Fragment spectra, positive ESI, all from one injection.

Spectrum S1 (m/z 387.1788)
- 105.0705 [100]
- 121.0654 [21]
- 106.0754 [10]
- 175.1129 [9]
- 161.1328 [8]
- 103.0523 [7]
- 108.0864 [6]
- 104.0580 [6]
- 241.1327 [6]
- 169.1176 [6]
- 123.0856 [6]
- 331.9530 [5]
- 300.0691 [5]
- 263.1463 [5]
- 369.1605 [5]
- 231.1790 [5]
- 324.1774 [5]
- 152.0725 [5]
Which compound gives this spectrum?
[M+H]+ of C22H26O6; best candidate, uncertain: Cc1ccc(C2OC3COC(c4ccc(C)cc4)OC3C(C(O)CO)O2)cc1. Estimated probability 0.58. RT = 4.9 min.
Fragment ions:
  161.1328 = C12H17+
  121.0654 = C8H9O+
  105.0705 = C8H9+
Structure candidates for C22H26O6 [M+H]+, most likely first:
  Cc1ccc(C2OC3COC(c4ccc(C)cc4)OC3C(C(O)CO)O2)cc1, p=0.58
  something else, p=0.42

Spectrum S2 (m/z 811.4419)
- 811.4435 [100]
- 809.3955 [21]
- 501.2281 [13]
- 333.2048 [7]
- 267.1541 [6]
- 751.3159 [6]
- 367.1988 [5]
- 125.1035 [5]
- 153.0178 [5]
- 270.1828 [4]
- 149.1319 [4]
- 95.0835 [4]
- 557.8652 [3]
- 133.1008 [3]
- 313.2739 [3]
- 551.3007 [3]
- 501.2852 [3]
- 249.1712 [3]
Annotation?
By mass alone: 149.1319 C11H17+, 133.1008 C10H13+. Formula: undetermined. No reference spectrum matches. RT = 5.3 min

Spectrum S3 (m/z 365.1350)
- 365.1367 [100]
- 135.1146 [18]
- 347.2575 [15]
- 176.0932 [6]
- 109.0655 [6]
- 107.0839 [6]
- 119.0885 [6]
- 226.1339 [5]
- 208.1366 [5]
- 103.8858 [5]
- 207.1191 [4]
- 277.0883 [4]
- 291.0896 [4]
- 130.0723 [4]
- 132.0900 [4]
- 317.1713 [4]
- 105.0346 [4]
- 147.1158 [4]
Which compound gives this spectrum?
By mass alone: 147.1158 C11H15+, 109.0655 C7H9O+. Formula: undetermined. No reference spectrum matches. RT = 6.2 min

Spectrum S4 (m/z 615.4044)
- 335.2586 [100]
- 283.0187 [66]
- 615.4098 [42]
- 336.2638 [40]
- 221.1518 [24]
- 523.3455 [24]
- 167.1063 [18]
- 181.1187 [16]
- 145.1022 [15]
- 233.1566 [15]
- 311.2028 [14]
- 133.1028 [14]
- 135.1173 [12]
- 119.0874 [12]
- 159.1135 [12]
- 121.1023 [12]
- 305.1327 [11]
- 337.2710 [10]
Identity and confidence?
By mass alone: 135.1173 C10H15+. Formula: undetermined. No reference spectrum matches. RT = 5.2 min

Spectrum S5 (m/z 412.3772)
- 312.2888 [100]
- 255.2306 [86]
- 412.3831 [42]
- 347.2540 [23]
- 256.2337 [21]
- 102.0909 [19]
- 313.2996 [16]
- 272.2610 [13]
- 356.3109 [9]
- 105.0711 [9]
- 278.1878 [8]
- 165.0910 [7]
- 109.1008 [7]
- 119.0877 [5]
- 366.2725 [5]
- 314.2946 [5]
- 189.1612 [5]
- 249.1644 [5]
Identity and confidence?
Best ion formula, uncertain: C25H50NO3+. Estimated probability 0.80. RT = 6.2 min.
Fragment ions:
  312.2888 = C19H38NO2+
  255.2306 = C16H31O2+
  165.0910 = C10H13O2+
  109.1008 = C8H13+
  102.0909 = C5H12NO+

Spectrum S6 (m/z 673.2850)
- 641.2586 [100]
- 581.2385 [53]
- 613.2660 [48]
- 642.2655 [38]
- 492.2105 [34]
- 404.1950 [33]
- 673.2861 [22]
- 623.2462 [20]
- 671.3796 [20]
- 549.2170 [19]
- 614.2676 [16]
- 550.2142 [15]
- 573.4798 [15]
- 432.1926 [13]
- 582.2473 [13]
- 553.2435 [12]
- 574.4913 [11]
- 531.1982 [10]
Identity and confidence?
Losses from the precursor: CH4O to 641.2586, C2H4O2 to 613.2660. Formula: undetermined. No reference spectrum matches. RT = 6.5 min

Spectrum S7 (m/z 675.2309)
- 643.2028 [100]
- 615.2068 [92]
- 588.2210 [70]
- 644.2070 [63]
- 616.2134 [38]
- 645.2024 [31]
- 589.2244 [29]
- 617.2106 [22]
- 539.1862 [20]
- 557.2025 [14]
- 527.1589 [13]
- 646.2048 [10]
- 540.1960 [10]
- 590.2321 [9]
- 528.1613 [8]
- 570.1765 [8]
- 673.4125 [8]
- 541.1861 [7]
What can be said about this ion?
Losses from the precursor: CH4O to 643.2028, C2H4O2 to 615.2068. Formula: undetermined. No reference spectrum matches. RT = 6.1 min

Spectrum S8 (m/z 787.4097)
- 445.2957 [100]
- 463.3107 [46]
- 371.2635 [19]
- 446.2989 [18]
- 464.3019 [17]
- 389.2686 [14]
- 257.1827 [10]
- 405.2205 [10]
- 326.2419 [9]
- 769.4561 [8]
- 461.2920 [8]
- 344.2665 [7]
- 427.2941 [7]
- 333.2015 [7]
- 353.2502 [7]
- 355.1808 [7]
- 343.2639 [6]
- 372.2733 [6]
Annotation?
Best ion formula, uncertain: C39H63O16+. Estimated probability 0.57. RT = 5.3 min.
Fragment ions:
  461.2920 = C27H41O6+
  445.2957 = C27H41O5+
  405.2205 = C30H29O+
  389.2686 = C24H37O4+
  343.2639 = C23H35O2+
Structure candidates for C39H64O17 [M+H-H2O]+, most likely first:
  CC(C)(O)CCC(OC1OC(CO)C(O)C(O)C1O)C(C)(O)C1CCC2(O)C3=CC(=O)C4CC(OC5OC(CO)C(O)C(O)C5O)C(O)CC4(C)C3CCC12C, p=0.20
  something else, p=0.80

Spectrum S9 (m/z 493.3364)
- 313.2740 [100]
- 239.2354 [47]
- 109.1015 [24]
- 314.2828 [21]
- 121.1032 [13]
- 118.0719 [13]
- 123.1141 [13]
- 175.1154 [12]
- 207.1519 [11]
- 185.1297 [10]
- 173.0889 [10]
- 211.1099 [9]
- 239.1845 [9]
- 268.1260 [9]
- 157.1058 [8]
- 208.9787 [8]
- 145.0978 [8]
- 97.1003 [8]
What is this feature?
Ion C25H49O9+, likely [M+H]+ of C25H48O9; structure open. Estimated probability 0.77. RT = 5.9 min.
Fragment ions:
  313.2740 = C19H37O3+
  239.2354 = C16H31O+
  109.1015 = C8H13+
  97.1003 = C7H13+

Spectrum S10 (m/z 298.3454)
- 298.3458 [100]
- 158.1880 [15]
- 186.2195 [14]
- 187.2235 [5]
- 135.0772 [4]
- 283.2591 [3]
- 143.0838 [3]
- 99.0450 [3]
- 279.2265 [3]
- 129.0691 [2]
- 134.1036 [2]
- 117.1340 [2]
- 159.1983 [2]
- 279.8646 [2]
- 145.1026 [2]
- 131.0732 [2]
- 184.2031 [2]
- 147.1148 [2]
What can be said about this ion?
Best ion formula, uncertain: C20H44N+. A better scan would help confirm this. RT = 6.3 min

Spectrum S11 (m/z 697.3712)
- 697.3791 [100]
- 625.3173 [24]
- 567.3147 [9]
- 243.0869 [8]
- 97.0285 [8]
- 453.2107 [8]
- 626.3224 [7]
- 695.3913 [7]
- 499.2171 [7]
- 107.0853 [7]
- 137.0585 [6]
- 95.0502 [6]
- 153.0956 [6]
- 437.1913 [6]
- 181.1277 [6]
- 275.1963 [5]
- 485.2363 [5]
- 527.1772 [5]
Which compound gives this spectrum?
By mass alone: 107.0853 C8H11+, 97.0285 C5H5O2+. Formula: undetermined. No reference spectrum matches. RT = 5.4 min

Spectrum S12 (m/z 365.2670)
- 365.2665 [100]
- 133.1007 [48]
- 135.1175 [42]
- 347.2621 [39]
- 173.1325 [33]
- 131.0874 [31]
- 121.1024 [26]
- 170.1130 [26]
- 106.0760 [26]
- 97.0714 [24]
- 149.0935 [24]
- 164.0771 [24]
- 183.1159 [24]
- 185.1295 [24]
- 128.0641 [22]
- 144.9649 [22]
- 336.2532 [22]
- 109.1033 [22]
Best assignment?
Best ion formula, uncertain: C22H37O4+. A better scan would help confirm this. RT = 6.2 min

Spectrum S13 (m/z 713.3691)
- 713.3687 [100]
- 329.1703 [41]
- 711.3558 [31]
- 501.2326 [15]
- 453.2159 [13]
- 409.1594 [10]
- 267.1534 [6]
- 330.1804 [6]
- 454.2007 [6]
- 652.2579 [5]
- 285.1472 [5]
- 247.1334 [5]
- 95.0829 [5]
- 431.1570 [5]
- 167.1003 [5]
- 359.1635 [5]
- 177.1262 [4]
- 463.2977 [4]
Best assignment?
Formula: undetermined. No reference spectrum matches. RT = 4.9 min

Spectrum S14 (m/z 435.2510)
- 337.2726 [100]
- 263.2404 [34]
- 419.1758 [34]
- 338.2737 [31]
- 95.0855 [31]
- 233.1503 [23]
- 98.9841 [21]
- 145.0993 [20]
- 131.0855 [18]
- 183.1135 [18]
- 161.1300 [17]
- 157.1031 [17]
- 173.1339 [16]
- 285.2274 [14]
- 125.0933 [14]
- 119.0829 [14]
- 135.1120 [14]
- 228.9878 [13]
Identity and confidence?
Likely the lipid LPA 18:2 (C21H39O7P, [M+H]+). RT = 6.1 min

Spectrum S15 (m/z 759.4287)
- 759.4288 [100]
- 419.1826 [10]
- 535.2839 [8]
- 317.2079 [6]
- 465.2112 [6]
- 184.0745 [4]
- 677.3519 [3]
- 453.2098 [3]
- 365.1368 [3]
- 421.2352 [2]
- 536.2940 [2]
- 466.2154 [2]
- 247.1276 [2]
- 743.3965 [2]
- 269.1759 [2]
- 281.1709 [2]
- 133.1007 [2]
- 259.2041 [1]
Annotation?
By mass alone: 133.1007 C10H13+. Formula: undetermined. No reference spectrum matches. RT = 6.3 min

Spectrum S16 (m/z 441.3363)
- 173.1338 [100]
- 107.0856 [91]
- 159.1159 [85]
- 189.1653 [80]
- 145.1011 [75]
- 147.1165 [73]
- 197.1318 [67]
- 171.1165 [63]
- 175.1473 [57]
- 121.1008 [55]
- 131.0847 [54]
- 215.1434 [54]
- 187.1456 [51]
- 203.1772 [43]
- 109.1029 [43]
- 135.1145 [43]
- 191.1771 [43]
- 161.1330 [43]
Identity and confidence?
Best ion formula, uncertain: C29H45O3+. Estimated probability 0.83. RT = 5.9 min.
Fragment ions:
  215.1434 = C15H19O+
  197.1318 = C15H17+
  175.1473 = C13H19+
  171.1165 = C13H15+
  161.1330 = C12H17+
  159.1159 = C12H15+
  147.1165 = C11H15+
  145.1011 = C11H13+
  131.0847 = C10H11+
  121.1008 = C9H13+
  107.0856 = C8H11+

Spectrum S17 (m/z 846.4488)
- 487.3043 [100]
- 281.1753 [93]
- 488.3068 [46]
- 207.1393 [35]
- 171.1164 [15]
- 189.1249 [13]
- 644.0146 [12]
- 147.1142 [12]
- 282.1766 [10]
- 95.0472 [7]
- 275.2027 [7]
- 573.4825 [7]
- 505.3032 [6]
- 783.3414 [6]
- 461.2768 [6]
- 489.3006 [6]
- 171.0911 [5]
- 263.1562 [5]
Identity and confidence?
Best ion formula, uncertain: C41H68NO17+. Estimated probability 0.62. RT = 5.2 min.
Fragment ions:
  487.3043 = C29H43O6+
  281.1753 = C16H25O4+
  171.1164 = C13H15+

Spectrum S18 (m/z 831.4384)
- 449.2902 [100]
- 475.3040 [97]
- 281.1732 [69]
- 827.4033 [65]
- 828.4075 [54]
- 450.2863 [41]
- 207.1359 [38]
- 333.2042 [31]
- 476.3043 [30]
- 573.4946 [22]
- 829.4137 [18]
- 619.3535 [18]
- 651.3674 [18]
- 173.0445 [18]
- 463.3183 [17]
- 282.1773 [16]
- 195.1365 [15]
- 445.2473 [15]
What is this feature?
Formula: undetermined. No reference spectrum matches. RT = 5.1 min

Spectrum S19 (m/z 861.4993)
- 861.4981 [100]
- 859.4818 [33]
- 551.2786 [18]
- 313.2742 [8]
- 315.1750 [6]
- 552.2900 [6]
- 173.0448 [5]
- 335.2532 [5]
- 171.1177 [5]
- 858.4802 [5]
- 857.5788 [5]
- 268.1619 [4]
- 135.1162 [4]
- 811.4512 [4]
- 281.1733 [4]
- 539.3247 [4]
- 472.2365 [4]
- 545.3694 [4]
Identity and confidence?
By mass alone: 171.1177 C13H15+, 135.1162 C10H15+. Formula: undetermined. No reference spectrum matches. RT = 6.2 min

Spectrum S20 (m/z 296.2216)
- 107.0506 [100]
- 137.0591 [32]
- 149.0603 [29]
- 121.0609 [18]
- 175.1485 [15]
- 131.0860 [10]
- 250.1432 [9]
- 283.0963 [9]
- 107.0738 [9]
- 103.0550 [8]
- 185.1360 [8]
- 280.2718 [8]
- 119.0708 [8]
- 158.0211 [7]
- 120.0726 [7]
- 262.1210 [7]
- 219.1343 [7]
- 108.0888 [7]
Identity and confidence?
Ion formula C17H30NO3+; adduct and structure open. RT = 5.7 min

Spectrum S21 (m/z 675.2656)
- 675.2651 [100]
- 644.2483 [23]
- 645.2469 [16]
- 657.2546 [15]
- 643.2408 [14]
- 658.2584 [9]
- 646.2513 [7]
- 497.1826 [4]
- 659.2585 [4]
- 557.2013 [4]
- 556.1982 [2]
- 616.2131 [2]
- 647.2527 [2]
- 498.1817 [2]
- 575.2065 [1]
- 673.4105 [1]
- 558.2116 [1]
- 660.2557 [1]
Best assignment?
Losses from the precursor: H2O to 657.2546, CH4O to 643.2408. Candidate ion formulas, none certain: C35H39N4O10+ (score 0.17, explains 87%). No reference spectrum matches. RT = 5.1 min

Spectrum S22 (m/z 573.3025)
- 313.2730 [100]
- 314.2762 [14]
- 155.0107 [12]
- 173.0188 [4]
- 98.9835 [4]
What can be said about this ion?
Likely the lipid LPI 16:0 (C25H49O12P, [M+H]+). Estimated probability 0.90. RT = 5.8 min.
Fragment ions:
  313.2730 = C19H37O3+
  155.0107 = C3H8O5P+

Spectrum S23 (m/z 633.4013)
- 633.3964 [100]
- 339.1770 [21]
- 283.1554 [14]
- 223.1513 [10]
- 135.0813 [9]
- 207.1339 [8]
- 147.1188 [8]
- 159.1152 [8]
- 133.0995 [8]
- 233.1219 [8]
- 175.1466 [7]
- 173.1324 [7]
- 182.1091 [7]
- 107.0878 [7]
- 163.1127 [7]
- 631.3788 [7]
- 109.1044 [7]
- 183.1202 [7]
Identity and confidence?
By mass alone: 173.1324 C13H17+, 135.0813 C9H11O+. Formula: undetermined. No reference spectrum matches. RT = 6.4 min

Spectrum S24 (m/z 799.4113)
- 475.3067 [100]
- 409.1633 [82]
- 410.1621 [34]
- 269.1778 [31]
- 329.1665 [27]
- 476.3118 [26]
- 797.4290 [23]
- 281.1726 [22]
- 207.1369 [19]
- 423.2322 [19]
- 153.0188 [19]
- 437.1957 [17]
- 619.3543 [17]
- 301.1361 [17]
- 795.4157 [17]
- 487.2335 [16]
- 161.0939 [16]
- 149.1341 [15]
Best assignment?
Losses from the precursor: C12H20O10 to 475.3067. Formula: undetermined. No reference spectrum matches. RT = 5.2 min

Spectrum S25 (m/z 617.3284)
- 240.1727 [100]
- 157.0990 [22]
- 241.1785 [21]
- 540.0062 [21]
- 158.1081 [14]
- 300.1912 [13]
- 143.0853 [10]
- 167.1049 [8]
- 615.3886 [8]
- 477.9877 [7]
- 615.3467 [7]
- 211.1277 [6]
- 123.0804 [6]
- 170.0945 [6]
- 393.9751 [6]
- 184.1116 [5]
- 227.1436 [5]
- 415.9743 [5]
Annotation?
By mass alone: 143.0853 C11H11+. Candidate ion formulas, none certain: C32H50NaO10+ (score 0.08, explains 63%). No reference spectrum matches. RT = 5.4 min

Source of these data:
Organism or sample type: Acer (maple)
Acquired on: maXis
Sample: extract: DCM:MeOH 2:1; material: maple leaves; method: maXis Q-TOF, C18, positive ESI
Title: 3DAtta texana fungus garden
